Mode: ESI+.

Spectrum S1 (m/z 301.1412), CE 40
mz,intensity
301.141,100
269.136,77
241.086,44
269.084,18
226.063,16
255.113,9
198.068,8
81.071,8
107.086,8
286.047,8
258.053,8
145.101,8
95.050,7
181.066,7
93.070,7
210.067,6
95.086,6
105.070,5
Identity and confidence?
Best ion formula, uncertain: C16H22NaO4+. This scan alone may not settle the call. The spectrum may be mixed. RT 5.8 min.

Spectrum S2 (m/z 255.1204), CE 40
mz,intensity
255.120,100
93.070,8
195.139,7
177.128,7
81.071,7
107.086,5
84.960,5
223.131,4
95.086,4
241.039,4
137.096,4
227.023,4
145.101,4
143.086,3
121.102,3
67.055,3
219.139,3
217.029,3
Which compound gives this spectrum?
Ion formula C11H20NaO5+; adduct and structure open. Another ion of the same compound would help confirm this. RT 5.8 min.

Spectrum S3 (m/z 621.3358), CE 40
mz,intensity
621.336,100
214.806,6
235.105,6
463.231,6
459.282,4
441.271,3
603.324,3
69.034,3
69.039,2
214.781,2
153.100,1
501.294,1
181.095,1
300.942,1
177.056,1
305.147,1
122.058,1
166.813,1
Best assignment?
Fragments with one fitting formula: 69.034 C4H5O+. No confident formula. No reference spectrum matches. RT 5.8 min.

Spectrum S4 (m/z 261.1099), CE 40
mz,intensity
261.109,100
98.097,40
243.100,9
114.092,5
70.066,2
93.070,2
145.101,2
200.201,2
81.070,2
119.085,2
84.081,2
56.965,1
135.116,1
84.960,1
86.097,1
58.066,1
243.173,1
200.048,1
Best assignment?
Ion formula C13H18NaO4+; adduct and structure open. Another ion of the same compound would help confirm this. RT 5.8 min.

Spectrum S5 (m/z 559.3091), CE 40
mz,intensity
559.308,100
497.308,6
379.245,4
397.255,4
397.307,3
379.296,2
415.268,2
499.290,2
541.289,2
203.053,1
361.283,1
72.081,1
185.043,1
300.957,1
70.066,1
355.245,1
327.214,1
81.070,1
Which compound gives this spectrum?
Mass differences fit C2H4O2 to 499.290. Fragments with one fitting formula: 81.070 C6H9+, 72.081 C4H10N+, 70.066 C4H8N+. Commonly read as 70.066 (proline immonium), though other structures fit. No confident formula. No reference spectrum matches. RT 5.8 min.

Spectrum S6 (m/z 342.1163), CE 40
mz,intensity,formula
342.116,100,C13H21NNaO8+ precursor
58.066,5,C3H8N+
181.050,4,C9H9O4+
81.070,3,C6H9+
297.101,3,
315.110,3,
95.086,2,C7H11+
123.117,2,C9H15+
93.070,2,C7H9+
67.055,2,C5H7+
79.055,1,C6H7+
70.066,1,C4H8N+
72.081,1,C4H10N+
164.071,1,C9H10NO2+
55.055,1,C4H7+
86.097,1,C5H12N+
98.976,1,
181.084,1,C8H14NaO3+
What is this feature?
C13H21NNaO8+; most likely C13H21NO8 as [M+Na]+. No structure assigned. Another ion of the same compound would help confirm this. Confidence 0.85. RT 5.8 min.

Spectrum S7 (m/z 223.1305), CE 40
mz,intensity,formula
223.130,100,C11H20NaO3+ precursor
191.104,41,C10H16NaO2+
177.127,6,
205.122,5,
93.070,5,C7H9+
191.070,4,
163.112,4,C11H15O+
107.086,4,C8H11+
135.117,4,C10H15+
133.101,3,C10H13+
95.086,3,C7H11+
91.055,3,C7H7+
181.085,3,C8H14NaO3+
139.075,3,C8H11O2+
121.065,2,C8H9O+
163.075,2,
121.101,2,C9H13+
135.081,2,C9H11O+
Which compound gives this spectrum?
C11H20NaO3+; most likely C11H20O3 as [M+Na]+. No structure assigned. Confidence 0.88. RT 5.8 min.

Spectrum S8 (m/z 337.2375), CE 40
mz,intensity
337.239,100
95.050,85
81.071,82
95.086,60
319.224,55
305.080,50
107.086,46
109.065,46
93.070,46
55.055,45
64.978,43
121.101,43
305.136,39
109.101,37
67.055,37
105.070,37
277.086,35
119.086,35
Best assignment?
Fragments with one fitting formula: 121.101 C9H13+, 119.086 C9H11+, 109.101 C8H13+, 109.065 C7H9O+, 107.086 C8H11+, 105.070 C8H9+, 95.086 C7H11+, 95.050 C6H7O+, 93.070 C7H9+, 81.071 C6H9+, 67.055 C5H7+. No confident formula. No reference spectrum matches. The spectrum may be mixed. RT 5.8 min.

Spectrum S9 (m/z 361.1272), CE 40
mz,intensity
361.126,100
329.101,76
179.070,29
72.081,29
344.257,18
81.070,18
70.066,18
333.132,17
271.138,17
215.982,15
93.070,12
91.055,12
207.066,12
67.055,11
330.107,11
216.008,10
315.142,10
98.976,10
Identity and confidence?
Mass differences fit CH4O to 329.101. Fragments with one fitting formula: 93.070 C7H9+, 91.055 C7H7+, 81.070 C6H9+, 72.081 C4H10N+, 70.066 C4H8N+, 67.055 C5H7+. Commonly read as 91.055 (benzyl or tropylium), 70.066 (proline immonium), though other structures fit. Ranked ion formulas (unconfirmed): C13H22N4O6P+ (score 0.13, explains 78%). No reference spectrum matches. The spectrum may be mixed. RT 5.8 min.

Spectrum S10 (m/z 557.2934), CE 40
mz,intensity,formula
557.293,100,C26H46NaO11+ precursor
177.055,67,C10H9O3+
145.028,29,C9H5O2+
117.034,9,C8H5O+
169.049,8,C8H9O4+
395.241,6,C20H36NaO6+
495.294,5,C25H44NaO8+
149.060,4,C9H9O2+
359.270,3,
109.029,3,C6H5O2+
377.229,3,
303.086,3,C16H15O6+
345.097,3,
178.058,3,
61.923,2,
185.042,2,
127.039,2,
89.039,2,
Which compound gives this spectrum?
C26H46NaO11+; most likely C26H46O11 as [M+Na]+. No structure assigned. This scan alone may not settle the call. Confidence 0.72. RT 5.8 min.

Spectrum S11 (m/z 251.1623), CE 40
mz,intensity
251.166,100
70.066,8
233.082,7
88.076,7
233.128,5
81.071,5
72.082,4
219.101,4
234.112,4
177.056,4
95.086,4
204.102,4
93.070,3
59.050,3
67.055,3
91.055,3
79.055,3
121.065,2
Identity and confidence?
Fragments with one fitting formula: 95.086 C7H11+, 88.076 C4H10NO+, 81.071 C6H9+, 70.066 C4H8N+, 67.055 C5H7+, 59.050 C3H7O+. Commonly read as 70.066 (proline immonium), though other structures fit. No confident formula. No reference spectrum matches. The spectrum may be mixed. RT 5.8 min.

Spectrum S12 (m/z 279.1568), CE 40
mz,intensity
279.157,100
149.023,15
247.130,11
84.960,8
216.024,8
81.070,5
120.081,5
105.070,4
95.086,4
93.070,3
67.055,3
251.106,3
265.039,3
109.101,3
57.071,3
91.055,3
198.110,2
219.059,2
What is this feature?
Mass differences fit CH4O to 247.130. Fragments with one fitting formula: 120.081 C8H10N+, 109.101 C8H13+, 95.086 C7H11+, 93.070 C7H9+, 81.070 C6H9+, 67.055 C5H7+, 57.071 C4H9+. Commonly read as 120.081 (phenylalanine immonium), though other structures fit. No confident formula. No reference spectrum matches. The spectrum may be mixed. RT 5.8 min.

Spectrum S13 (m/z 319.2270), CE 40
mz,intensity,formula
302.248,100,
319.228,97,C20H31O3+ precursor
95.050,41,C6H7O+
81.070,26,C6H9+
260.113,23,
109.065,23,C7H9O+
301.215,21,
107.086,21,C8H11+
200.092,20,
287.089,20,
93.070,20,C7H9+
105.070,19,C8H9+
123.117,19,C9H15+
95.086,18,C7H11+
121.101,18,C9H13+
109.102,17,C8H13+
119.086,15,C9H11+
133.101,14,C10H13+
Annotation?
Ion formula C20H31O3+; adduct and structure open. Confidence 1.00. The spectrum may be mixed. RT 5.8 min.

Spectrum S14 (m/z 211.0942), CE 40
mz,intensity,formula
211.094,100,C9H16NaO4+ precursor
57.034,18,C3H5O+
109.102,5,C8H13+
91.055,4,C7H7+
179.070,4,
193.122,4,
151.112,4,
151.075,4,C9H11O2+
99.044,4,C5H7O2+
95.086,4,C7H11+
95.049,4,C6H7O+
81.071,3,C6H9+
179.105,3,
109.065,3,C7H9O+
135.117,3,
119.085,3,C9H11+
83.049,3,C5H7O+
169.101,3,
What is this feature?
C9H16NaO4+; most likely C9H16O4 as [M+Na]+. No structure assigned. Confidence 0.78. RT 5.8 min.

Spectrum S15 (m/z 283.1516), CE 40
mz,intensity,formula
283.151,100,C13H24NaO5+ precursor
214.823,10,
265.140,5,
121.029,4,C7H5O2+
81.070,3,C6H9+
251.125,3,C12H20NaO4+
62.982,3,
69.071,3,C5H9+
93.070,3,C7H9+
95.086,2,C7H11+
55.055,2,C4H7+
131.085,2,C10H11+
67.055,2,C5H7+
79.055,2,C6H7+
105.070,2,C8H9+
83.086,2,C6H11+
266.257,2,
57.071,2,C4H9+
Best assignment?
C13H24NaO5+; most likely C13H24O5 as [M+Na]+. No structure assigned. This scan alone may not settle the call. Confidence 0.79. The spectrum may be mixed. RT 5.8 min.

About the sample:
Sample origin: Triticum aestivum
Acquired on: Thermo Q Exactive HF-X Orbitrap
Method: positive polarity, C18
Extract: 80% methanol
Strain: Zhoumai 22
Material: grain
Sample: cultivar: ZM22; chromatography: Reversed phase; Thermo Hypersil GOLD C18 (100 x 2.1mm, 1.9um)
Data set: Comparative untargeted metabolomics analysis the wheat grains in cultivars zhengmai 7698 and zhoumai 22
